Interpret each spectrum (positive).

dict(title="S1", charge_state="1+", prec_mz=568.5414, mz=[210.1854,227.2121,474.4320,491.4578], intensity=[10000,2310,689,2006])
Candidate ion formulas, none certain: C34H70N3O3+ (score 0.56, explains 91%). The first would be C34H69N3O3 as [M+H]+. Under C34H70N3O3+: fragments: 491.4578 C31H59N2O2+, 227.2121 C13H27N2O+, 210.1854 C13H24NO+. RT 12.0 min.

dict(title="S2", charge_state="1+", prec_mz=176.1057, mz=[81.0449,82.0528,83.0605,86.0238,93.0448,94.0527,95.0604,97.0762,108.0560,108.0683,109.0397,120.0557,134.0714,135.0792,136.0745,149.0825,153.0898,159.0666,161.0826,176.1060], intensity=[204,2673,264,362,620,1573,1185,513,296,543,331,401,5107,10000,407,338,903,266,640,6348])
Small ions: 161.0826 C8H9N4+, 134.0714 C7H8N3+. RT 12.1 min.

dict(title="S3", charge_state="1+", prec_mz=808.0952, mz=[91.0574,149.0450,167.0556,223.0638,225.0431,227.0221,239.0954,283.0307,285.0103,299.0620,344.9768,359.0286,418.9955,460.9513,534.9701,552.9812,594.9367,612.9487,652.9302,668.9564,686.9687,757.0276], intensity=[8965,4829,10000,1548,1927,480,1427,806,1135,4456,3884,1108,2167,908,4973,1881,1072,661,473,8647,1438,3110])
Likely siloxane background ion. Confidence 0.95. RT 12.0 min.

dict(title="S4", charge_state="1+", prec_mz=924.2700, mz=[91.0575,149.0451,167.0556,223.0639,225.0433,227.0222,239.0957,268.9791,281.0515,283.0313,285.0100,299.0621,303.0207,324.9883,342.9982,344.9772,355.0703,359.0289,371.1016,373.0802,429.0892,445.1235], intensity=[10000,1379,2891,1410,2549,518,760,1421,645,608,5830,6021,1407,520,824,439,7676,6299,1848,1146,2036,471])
Likely siloxane background ion. Confidence 0.95. RT 12.0 min.

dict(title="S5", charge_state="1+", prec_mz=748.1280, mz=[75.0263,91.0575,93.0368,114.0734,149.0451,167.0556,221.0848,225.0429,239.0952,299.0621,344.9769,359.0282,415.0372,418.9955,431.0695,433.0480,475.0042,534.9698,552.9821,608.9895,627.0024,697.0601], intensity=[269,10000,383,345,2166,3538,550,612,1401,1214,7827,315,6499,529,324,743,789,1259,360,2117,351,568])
Likely siloxane background ion. Confidence 0.95. RT 12.0 min.

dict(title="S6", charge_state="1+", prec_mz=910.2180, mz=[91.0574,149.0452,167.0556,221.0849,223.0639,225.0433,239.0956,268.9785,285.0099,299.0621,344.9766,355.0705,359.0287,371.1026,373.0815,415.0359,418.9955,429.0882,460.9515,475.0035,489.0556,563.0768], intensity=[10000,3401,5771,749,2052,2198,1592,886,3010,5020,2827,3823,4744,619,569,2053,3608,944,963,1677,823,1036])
Likely siloxane background ion. Confidence 0.95. RT 12.1 min.

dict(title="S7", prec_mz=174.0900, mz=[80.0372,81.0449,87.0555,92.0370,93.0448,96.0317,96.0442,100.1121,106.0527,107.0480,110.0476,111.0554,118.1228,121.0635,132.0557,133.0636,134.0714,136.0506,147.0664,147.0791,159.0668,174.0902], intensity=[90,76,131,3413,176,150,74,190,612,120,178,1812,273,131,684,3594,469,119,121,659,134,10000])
Neutral losses: HCN to 147.0791. Small ions: 134.0714 C7H8N3+, 132.0557 C7H6N3+, 100.1121 C6H14N+. RT 12.0 min.

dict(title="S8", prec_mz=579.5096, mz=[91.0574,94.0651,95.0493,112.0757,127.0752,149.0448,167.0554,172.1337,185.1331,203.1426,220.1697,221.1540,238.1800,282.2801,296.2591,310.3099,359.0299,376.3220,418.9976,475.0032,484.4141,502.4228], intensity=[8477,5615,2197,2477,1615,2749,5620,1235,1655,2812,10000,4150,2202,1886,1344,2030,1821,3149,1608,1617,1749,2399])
Small ions: 172.1337 C9H18NO2+, 149.0448 C5H9O5+, 127.0752 C7H11O2+, 112.0757 C6H10NO+, 95.0493 C6H7O+, 94.0651 C6H8N+. RT 12.0 min.

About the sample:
Source given for the study: environmental samples
Mass spectrometer: Q Exactive
Study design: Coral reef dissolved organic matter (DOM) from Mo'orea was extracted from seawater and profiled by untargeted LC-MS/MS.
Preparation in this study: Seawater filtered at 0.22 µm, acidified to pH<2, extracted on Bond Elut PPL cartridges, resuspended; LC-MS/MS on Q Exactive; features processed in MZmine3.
Setting: coral reef, Mo'orea
Method: Q Exactive LC-MS/MS, PPL extract
Material: seawater DOM (PPL extract)
Study: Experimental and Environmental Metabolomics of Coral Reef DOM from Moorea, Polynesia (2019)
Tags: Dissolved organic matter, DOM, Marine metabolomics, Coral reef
